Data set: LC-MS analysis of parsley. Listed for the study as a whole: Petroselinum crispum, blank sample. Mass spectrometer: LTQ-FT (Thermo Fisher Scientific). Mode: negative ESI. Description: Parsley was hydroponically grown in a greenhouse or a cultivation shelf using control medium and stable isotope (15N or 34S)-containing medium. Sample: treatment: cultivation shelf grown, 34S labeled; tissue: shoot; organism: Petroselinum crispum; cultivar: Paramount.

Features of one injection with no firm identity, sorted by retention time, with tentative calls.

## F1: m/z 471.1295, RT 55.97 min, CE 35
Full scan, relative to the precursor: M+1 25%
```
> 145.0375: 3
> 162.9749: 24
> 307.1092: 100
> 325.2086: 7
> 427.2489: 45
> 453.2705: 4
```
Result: The ion is C24H23O10-. This scan alone may not settle the call. Some main peaks are unassigned, so the spectrum may be mixed.

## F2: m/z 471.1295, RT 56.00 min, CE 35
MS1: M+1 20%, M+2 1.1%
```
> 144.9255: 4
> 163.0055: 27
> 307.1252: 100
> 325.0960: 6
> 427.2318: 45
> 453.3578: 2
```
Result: The ion is C24H23O10-. This scan alone may not settle the call. Some main peaks are unassigned, so the spectrum may be mixed.

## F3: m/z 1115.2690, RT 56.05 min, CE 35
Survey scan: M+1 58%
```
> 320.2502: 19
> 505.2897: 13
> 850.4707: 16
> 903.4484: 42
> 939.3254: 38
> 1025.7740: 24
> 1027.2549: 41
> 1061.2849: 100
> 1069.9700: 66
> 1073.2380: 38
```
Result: Best ion formula, uncertain: C54H51O26-. This ion alone may not settle the call. Some main peaks are unassigned, so the spectrum may be mixed.

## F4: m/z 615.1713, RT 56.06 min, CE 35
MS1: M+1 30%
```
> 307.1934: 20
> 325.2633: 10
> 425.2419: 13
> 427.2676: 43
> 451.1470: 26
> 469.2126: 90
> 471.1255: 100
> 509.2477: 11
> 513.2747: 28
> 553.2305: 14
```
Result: The ion is C30H31O14-. This scan alone may not settle the call. Some main peaks are unassigned, so the spectrum may be mixed.

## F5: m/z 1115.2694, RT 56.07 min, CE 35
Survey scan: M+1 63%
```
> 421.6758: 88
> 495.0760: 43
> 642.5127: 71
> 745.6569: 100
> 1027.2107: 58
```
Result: Best ion formula, uncertain: C54H51O26-. This ion alone may not settle the call. Some main peaks are unassigned, so the spectrum may be mixed.

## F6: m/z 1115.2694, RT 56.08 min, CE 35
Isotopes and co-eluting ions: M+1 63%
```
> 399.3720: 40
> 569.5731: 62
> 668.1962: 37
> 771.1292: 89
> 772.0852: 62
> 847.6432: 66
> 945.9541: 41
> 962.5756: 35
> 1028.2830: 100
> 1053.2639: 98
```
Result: Best ion formula, uncertain: C54H51O26-. This ion alone may not settle the call. Some main peaks are unassigned, so the spectrum may be mixed.

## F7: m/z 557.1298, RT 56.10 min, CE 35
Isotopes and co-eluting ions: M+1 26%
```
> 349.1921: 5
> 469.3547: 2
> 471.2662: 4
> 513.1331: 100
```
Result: Best ion formula, uncertain: C27H25O13-. This scan alone may not settle the call.

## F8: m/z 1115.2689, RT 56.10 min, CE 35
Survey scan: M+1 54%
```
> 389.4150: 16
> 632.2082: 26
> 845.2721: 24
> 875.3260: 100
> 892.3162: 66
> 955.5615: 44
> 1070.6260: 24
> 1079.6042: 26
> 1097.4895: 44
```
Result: Best ion formula, uncertain: C54H51O26-. This ion alone may not settle the call.

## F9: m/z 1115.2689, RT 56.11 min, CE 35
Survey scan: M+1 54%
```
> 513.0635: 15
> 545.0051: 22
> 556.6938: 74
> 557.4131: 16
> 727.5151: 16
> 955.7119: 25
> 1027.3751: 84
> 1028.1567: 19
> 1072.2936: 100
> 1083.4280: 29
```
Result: Best ion formula, uncertain: C54H51O26-. This ion alone may not settle the call. Some main peaks are unassigned, so the spectrum may be mixed.

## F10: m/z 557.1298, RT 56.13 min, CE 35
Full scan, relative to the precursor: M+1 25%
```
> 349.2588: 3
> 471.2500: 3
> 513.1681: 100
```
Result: Best ion formula, uncertain: C27H25O13-. This scan alone may not settle the call. Some main peaks are unassigned, so the spectrum may be mixed.

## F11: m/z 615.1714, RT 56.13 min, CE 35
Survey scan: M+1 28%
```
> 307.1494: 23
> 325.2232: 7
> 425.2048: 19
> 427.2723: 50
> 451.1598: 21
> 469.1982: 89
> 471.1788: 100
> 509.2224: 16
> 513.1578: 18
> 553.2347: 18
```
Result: The ion is C30H31O14-. This scan alone may not settle the call. Some main peaks are unassigned, so the spectrum may be mixed.

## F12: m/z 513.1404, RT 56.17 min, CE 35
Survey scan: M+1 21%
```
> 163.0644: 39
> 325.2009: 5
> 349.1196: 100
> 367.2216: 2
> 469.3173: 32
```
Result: The ion is C26H25O11-. This scan alone may not settle the call. Some main peaks are unassigned, so the spectrum may be mixed.

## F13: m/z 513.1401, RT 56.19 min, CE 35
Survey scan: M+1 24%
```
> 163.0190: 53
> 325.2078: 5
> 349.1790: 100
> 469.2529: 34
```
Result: The ion is C26H25O11-. This scan alone may not settle the call.

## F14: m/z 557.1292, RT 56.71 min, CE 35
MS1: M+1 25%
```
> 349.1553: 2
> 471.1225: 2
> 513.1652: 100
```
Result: Best ion formula, uncertain: C27H25O13-. This scan alone may not settle the call. Some main peaks are unassigned, so the spectrum may be mixed.

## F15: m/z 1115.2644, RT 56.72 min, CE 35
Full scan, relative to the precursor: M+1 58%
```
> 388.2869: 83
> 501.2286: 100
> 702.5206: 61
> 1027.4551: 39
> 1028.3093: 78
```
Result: Best ion formula, uncertain: C54H51O26-. This ion alone may not settle the call.

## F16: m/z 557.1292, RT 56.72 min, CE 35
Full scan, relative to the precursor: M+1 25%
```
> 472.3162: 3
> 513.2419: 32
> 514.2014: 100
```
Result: Best ion formula, uncertain: C27H25O13-. This scan alone may not settle the call. Some main peaks are unassigned, so the spectrum may be mixed.

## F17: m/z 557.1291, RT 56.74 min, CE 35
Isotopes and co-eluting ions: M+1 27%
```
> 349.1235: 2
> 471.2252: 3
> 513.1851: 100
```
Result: Best ion formula, uncertain: C27H25O13-. This scan alone may not settle the call. Some main peaks are unassigned, so the spectrum may be mixed.

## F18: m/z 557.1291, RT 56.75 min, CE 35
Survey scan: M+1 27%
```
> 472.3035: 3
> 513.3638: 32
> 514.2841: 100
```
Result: Best ion formula, uncertain: C27H25O13-. This scan alone may not settle the call. Some main peaks are unassigned, so the spectrum may be mixed.

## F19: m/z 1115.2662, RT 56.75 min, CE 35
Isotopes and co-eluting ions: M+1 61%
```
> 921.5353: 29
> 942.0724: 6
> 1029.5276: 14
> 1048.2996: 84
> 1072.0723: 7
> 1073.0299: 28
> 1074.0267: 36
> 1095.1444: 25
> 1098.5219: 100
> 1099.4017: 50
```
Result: Best ion formula, uncertain: C54H51O26-. This ion alone may not settle the call. Some main peaks are unassigned, so the spectrum may be mixed.

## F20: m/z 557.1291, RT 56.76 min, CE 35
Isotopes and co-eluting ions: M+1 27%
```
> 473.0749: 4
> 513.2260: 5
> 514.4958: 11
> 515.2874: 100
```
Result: Best ion formula, uncertain: C27H25O13-. This scan alone may not settle the call. Some main peaks are unassigned, so the spectrum may be mixed.

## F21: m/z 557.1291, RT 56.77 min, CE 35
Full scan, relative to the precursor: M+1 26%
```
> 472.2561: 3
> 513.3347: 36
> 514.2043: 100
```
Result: Best ion formula, uncertain: C27H25O13-. This scan alone may not settle the call. Some main peaks are unassigned, so the spectrum may be mixed.

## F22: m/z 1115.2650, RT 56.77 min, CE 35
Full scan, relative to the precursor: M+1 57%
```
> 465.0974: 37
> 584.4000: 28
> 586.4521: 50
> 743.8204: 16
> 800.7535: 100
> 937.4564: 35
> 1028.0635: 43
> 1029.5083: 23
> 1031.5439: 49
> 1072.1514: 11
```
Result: Best ion formula, uncertain: C54H51O26-. This ion alone may not settle the call. Some main peaks are unassigned, so the spectrum may be mixed.

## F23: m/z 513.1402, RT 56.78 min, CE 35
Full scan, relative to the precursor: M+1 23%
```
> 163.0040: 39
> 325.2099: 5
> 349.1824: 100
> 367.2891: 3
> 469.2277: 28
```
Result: C26H25O11-; most likely C26H26O11 as [M-H]-. No structure assigned. This scan alone may not settle the call. (p = 0.91)

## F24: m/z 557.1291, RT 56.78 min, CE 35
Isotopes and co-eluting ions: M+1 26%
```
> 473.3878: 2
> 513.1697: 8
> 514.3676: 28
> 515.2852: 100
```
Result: Best ion formula, uncertain: C27H25O13-. This scan alone may not settle the call. Some main peaks are unassigned, so the spectrum may be mixed.

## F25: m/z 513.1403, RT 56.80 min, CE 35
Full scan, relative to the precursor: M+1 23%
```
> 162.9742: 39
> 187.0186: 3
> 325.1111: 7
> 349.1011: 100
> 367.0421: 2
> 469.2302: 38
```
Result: The ion is C26H25O11-. This scan alone may not settle the call. Some main peaks are unassigned, so the spectrum may be mixed.

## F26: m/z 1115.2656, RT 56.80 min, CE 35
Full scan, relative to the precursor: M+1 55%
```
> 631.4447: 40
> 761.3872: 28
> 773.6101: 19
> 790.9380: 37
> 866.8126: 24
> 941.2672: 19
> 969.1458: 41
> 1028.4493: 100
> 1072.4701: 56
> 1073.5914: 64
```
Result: Best ion formula, uncertain: C54H51O26-. This ion alone may not settle the call. Some main peaks are unassigned, so the spectrum may be mixed.

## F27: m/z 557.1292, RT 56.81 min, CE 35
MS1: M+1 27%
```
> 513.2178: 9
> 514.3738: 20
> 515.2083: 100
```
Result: Best ion formula, uncertain: C27H25O13-. This scan alone may not settle the call. Some main peaks are unassigned, so the spectrum may be mixed.

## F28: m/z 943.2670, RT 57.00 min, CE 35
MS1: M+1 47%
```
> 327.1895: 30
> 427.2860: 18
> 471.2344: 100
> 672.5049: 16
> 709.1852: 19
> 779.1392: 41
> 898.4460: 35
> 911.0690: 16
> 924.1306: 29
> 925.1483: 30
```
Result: Best ion formula, uncertain: C48H47O20-. This scan alone may not settle the call. Some main peaks are unassigned, so the spectrum may be mixed.

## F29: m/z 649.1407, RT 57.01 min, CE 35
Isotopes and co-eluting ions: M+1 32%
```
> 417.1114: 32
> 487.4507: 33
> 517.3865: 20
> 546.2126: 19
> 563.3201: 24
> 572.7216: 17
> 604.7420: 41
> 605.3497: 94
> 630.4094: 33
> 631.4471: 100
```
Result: Best ion formula, uncertain: C29H29O17-. Some main peaks are unassigned, so the spectrum may be mixed.

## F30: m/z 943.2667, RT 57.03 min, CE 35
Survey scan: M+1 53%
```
> 327.1017: 12 "C22H15O3-"
> 471.2032: 100 "C26H31O8-"
> 617.5587: 23
> 779.1823: 35 "C38H35O18-"
> 796.4318: 10
> 857.1624: 25
> 898.6760: 19
> 899.4774: 28
> 925.2596: 10 "C48H45O19-"
> 928.3798: 13
```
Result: Best ion formula, uncertain: C48H47O20-. (p = 0.81)
